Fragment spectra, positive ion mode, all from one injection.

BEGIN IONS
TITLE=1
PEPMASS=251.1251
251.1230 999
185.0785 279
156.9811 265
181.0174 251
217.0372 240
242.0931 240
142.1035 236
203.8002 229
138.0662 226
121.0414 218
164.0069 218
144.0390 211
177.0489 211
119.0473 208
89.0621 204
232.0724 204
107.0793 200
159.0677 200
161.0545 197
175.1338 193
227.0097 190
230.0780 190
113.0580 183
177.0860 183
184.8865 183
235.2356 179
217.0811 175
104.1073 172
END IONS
Ion formula probably C12H20NaO4+. A better scan would help confirm this. Much of the strong signal is not assigned to this ion. RT 2.6 min.

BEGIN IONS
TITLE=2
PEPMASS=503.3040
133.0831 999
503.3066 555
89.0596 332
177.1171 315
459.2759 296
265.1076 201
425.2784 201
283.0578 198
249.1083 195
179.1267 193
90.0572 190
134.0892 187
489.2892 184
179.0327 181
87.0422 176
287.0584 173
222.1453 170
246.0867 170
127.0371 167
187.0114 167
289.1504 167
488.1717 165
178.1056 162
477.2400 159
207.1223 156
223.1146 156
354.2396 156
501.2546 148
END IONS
Composition C22H47O12+; not identified further. Much of the strong signal is not assigned to this ion. RT 2.7 min.

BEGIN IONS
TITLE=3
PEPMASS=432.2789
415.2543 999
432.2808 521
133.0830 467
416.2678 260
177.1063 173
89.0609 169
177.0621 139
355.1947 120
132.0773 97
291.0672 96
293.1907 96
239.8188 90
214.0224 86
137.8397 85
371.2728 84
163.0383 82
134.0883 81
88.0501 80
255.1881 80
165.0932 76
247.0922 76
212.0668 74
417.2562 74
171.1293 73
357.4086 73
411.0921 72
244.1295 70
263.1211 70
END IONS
Ion formula probably C18H42NO10+. This ion alone may not settle the call. Confidence 0.74. RT 2.7 min.
Assigned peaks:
m/z 432.2808 precursor
m/z 415.2543 C18H39O10+ loss of NH3
m/z 355.1947 C15H31O9+ loss of C3H11NO
m/z 163.0383 C9H7O3+

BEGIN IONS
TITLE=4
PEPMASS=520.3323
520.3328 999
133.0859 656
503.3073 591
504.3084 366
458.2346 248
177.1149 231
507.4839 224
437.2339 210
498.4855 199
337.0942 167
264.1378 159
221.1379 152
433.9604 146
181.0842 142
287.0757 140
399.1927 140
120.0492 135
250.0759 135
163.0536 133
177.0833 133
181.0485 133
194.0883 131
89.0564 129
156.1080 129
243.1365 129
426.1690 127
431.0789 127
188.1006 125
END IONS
Ion formula probably C22H50NO12+. RT 2.7 min.

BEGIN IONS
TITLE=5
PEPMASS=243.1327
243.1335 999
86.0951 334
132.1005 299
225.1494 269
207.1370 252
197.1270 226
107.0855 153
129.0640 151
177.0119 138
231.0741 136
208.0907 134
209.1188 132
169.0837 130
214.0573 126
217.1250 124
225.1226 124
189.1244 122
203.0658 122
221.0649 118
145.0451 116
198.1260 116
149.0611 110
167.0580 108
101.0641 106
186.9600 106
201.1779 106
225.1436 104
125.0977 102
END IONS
Ion C11H19N2O4+, likely [M+H]+ of C11H18N2O4; structure open. RT 2.7 min.

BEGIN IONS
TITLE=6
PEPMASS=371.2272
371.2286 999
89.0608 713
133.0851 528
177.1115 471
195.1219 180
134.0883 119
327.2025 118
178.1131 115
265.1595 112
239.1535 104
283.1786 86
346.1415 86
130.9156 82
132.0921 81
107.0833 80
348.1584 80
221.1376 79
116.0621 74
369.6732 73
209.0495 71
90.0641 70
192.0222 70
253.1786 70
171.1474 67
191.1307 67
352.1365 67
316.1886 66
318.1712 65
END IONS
Composition C16H35O9+; not identified further. RT 2.7 min.

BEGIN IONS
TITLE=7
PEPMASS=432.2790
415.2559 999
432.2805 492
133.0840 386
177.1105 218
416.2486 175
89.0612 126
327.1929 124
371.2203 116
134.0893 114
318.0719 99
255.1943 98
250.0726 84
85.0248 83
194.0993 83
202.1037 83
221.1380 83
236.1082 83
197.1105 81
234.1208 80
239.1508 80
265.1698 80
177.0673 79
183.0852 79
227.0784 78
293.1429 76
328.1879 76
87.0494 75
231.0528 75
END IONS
Ion formula probably C18H42NO10+. This ion alone may not settle the call. RT 2.7 min.

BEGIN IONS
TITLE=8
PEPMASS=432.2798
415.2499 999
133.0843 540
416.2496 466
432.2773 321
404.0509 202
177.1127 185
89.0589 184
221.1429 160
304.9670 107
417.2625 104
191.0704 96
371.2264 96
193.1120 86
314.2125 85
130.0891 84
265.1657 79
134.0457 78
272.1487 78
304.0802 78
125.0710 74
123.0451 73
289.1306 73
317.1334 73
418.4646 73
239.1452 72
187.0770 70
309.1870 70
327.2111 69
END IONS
Ion formula probably C18H42NO10+. This spectrum alone may not be enough to confirm it. Confidence 0.73. RT 2.8 min.
Assigned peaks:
m/z 432.2773 precursor
m/z 416.2496 C17H38NO10+ loss of CH4
m/z 415.2499 C18H39O10+ loss of NH3
m/z 371.2264 C16H35O9+ loss of C2H7NO
m/z 191.0704 C11H11O3+
m/z 177.1127 C8H17O4+
m/z 89.0589 C4H9O2+

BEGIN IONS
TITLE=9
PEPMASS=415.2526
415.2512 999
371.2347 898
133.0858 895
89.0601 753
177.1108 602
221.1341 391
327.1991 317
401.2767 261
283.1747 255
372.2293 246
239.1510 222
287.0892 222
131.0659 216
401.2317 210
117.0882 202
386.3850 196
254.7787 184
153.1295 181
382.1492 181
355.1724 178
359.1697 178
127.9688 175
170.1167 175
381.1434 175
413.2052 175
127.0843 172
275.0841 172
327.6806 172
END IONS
Composition C18H39O10+; not identified further. Much of the strong signal is not assigned to this ion. RT 2.8 min.

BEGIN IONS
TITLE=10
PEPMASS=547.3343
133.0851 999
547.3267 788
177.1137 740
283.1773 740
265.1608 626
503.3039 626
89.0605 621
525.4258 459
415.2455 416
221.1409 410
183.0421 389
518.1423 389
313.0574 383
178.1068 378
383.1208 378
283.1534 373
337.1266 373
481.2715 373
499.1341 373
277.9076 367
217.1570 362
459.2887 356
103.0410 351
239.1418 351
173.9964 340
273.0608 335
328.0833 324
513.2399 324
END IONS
Ion formula probably C24H51O13+. A better scan would help confirm this. Much of the strong signal is not assigned to this ion. RT 2.8 min.

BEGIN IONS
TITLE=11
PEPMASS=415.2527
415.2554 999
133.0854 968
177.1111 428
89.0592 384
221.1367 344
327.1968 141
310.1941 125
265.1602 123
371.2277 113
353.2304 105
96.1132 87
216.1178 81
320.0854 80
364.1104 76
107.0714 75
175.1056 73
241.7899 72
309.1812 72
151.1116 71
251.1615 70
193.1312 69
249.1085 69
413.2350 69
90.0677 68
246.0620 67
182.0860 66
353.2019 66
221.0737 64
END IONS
Likely Nonaethylene glycol, OCCOCCOCCOCCOCCOCCOCCOCCOCCO (C18H38O10, [M+H]+). Confidence 0.83. RT 2.8 min.
Structure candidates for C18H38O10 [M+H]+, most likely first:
Nonaethylene glycol, OCCOCCOCCOCCOCCOCCOCCOCCOCCO: 0.83
OCCOCCOCCOCC(COCCO)COCCOCCOCCO: 0.05
COCOCOCCCOCOCCCOCOCCCOCCOCCO: 0.04
none of these: 0.08
Assigned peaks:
m/z 415.2554 precursor
m/z 371.2277 C16H35O9+ loss of C2H4O
m/z 221.1367 C10H21O5+ from *CCOCCOCCOCCOCCO
m/z 177.1111 C8H17O4+ from *CCOCCOCCOCCO
m/z 151.1116 C10H15O+
m/z 133.0854 C6H13O3+ from *CCOCCOCCO
m/z 89.0592 C4H9O2+ from *CCOCCO

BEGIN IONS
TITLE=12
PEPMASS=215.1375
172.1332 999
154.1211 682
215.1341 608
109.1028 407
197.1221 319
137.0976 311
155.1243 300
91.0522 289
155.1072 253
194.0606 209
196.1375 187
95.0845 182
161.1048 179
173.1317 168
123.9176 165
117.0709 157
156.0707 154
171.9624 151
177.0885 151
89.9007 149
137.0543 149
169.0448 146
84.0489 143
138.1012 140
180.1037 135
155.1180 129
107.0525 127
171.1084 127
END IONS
Mass differences fit 3 H2O to 161.1048. Fragments with one fitting formula: 155.1180 C8H15N2O+. No formula scored well. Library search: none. RT 2.8 min.

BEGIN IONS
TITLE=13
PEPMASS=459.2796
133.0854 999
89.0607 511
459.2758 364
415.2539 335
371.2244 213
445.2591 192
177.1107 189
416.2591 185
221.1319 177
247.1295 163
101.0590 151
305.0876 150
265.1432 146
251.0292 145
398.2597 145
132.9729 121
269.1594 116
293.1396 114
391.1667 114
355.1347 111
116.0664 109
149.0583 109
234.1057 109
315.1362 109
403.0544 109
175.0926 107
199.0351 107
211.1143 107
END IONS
Likely decaethylene glycol, OCCOCCOCCOCCOCCOCCOCCOCCOCCOCCO (C20H42O11, [M+H]+). RT 2.8 min.

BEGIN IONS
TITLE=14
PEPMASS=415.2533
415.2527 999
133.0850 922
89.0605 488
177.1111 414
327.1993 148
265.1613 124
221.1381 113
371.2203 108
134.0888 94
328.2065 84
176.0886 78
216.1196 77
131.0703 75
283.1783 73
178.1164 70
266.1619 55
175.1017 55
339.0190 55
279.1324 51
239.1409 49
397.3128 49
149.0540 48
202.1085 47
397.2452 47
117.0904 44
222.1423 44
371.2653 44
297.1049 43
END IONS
Likely Nonaethylene glycol, OCCOCCOCCOCCOCCOCCOCCOCCOCCO (C18H38O10, [M+H]+). A better scan would help confirm this. Confidence 0.77. RT 2.8 min.
Structure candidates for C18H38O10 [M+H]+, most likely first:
Nonaethylene glycol, OCCOCCOCCOCCOCCOCCOCCOCCOCCO: 0.77
OCCOCCOCCOCC(COCCO)COCCOCCOCCO: 0.04
COCOCOCCCOCOCCCOCOCCCOCCOCCO: 0.04
none of these: 0.15
Assigned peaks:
m/z 415.2527 precursor
m/z 327.1993 C14H31O8+ from *OCCOCCOCCOCCOCCOCCOCCO
m/z 221.1381 C10H21O5+ from *CCOCCOCCOCCOCCO
m/z 177.1111 C8H17O4+ from *CCOCCOCCOCCO
m/z 133.0850 C6H13O3+ from *CCOCCOCCO
m/z 131.0703 C6H11O3+
m/z 117.0904 C6H13O2+
m/z 89.0605 C4H9O2+ from *CCOCCO

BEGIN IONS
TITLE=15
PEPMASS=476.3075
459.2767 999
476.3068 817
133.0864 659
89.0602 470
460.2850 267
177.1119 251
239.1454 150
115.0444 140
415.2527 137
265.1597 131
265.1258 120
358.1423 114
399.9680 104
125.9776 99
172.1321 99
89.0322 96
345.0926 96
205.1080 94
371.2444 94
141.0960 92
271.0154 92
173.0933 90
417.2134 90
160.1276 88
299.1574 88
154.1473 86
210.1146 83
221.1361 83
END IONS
Likely decaethylene glycol, OCCOCCOCCOCCOCCOCCOCCOCCOCCOCCO (C20H42O11, [M+NH4]+). Confidence 0.83. RT 2.8 min.
Structure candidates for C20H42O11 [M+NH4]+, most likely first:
decaethylene glycol, OCCOCCOCCOCCOCCOCCOCCOCCOCCOCCO: 0.83
none of these: 0.17
Assigned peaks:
m/z 476.3068 precursor
m/z 459.2767 C20H43O11+ loss of NH3
m/z 415.2527 C18H39O10+ from *OCCOCCOCCOCCOCCOCCOCCOCCOCCO
m/z 221.1361 C10H21O5+ from *CCOCCOCCOCCOCCO
m/z 177.1119 C8H17O4+ from *CCOCCOCCOCCO
m/z 172.1321 C9H18NO2+
m/z 133.0864 C6H13O3+ from *CCOCCOCCO
m/z 89.0602 C4H9O2+ from *CCOCCO

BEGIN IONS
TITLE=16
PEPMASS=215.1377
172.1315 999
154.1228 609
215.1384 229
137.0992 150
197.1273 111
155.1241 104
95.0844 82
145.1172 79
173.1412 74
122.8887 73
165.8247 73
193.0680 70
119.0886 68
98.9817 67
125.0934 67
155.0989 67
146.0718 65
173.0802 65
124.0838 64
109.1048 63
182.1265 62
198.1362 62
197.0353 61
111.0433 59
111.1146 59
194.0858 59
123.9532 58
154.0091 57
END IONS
Ion C10H19N2O3+, likely [M+H]+ of C10H18N2O3; structure open. Confidence 0.87. RT 2.9 min.
Structure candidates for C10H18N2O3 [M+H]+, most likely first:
Dethiobiotin, CC1NC(=O)NC1CCCCCC(=O)O: 0.25
none of these: 0.75
Assigned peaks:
m/z 215.1384 precursor
m/z 197.1273 C10H17N2O2+ loss of H2O
m/z 172.1315 C9H18NO2+ loss of HNCO
m/z 154.1228 C9H16NO+ loss of CH3NO2
m/z 111.0433 C6H7O2+
m/z 95.0844 C7H11+

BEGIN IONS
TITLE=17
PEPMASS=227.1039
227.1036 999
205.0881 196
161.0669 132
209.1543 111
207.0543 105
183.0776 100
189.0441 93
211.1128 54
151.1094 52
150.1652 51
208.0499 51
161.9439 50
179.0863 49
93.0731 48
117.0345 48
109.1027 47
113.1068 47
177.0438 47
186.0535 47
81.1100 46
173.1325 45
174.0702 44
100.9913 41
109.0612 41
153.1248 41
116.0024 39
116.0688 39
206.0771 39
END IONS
Fragments with one fitting formula: 113.1068 C6H13N2+. No formula scored well. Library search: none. RT 2.9 min.

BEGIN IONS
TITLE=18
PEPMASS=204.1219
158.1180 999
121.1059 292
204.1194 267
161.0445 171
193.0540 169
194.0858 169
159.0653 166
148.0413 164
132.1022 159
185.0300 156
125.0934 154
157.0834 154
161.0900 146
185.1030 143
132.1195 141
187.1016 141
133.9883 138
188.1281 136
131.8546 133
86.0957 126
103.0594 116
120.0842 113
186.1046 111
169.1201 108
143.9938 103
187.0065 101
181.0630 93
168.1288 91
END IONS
Composition C9H18NO4+; not identified further. Much of the strong signal is not assigned to this ion. RT 2.9 min.

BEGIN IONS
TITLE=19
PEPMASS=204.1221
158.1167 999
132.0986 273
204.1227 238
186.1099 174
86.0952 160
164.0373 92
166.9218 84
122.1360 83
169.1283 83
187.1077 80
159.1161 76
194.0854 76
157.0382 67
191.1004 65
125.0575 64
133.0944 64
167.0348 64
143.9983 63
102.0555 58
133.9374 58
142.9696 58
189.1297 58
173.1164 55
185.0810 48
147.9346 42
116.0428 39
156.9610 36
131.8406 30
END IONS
Composition C9H18NO4+; not identified further. A better scan would help confirm this. Confidence 0.97. RT 2.9 min.
Assigned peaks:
m/z 204.1227 precursor
m/z 158.1167 C8H16NO2+ loss of CH2O2
m/z 102.0555 C4H8NO2+
m/z 86.0952 C5H12N+

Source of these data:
Species: Homo sapiens
Instrument: maXis
Run details: material: skin swab, palm; method: C18 reverse phase, ESI positive, maXis Impact HD; clinical group: healthy; extract: ethanol-water (1:1)
Data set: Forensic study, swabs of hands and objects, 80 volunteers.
